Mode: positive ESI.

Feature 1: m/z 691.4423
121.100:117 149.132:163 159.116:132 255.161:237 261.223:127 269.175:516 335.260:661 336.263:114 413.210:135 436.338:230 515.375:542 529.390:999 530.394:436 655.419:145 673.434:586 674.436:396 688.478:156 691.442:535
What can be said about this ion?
Best ion formula, uncertain: C39H63O10+. A better scan would help confirm this. tR 9.7 min.

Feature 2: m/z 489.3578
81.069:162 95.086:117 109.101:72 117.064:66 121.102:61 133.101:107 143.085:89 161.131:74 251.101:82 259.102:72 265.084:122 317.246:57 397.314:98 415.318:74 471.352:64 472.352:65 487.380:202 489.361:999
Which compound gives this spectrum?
Fragments with one fitting formula: 133.101 C10H13+, 121.102 C9H13+, 109.101 C8H13+. No formula scored well. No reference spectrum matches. tR 9.6 min.

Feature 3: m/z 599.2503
121.102:45 221.154:88[C14H21O2+] 369.204:74[C21H27N3O3+•] 392.186:45[C24H26NO4+] 410.205:84 425.197:75[C26H25N4O2+] 425.236:72 451.224:46[C26H31N2O5+] 453.230:182 454.229:96[C32H28N3+] 470.231:63 481.226:275 482.229:79 498.226:219 499.235:116 525.217:152 597.381:219 599.252:999[precursor]
Best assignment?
Best ion formula, uncertain: C33H35N4O7+. tR 9.7 min.

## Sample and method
Species: Citrus sinensis
Mass spectrometer: maXis 4G
Study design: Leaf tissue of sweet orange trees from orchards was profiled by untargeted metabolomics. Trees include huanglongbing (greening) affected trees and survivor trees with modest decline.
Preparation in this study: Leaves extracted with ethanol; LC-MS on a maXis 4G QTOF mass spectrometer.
Extract: ethanol
Material: leaf
Method: maXis 4G LC-MS
Dataset: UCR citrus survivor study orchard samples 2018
